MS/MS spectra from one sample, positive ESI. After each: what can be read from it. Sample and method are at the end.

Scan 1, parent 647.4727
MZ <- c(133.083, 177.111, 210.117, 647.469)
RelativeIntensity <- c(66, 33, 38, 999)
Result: Tentative composition C33H68NaO10+. Another ion of the same compound would help confirm this. Retention 9.7 min.

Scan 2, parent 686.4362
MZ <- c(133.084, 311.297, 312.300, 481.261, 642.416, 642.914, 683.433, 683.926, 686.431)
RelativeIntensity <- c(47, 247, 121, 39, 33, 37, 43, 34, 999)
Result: Candidate ion formulas, none certain: C32H64NO14+ (score 0.19, explains 71%). Retention 9.8 min.

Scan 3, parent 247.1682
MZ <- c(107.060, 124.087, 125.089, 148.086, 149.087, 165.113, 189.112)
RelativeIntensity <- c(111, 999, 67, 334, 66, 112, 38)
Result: Tentative composition C12H19N6+. Retention 14.2 min.

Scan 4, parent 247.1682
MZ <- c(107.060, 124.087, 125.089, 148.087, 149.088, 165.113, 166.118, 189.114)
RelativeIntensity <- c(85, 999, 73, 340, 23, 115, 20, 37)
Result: Tentative composition C12H19N6+. Retention 14.2 min.

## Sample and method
Study organism: Homo sapiens
MS platform: maXis
Health: no asthma
Material: child mattress dust
Dataset: Mattress Dust
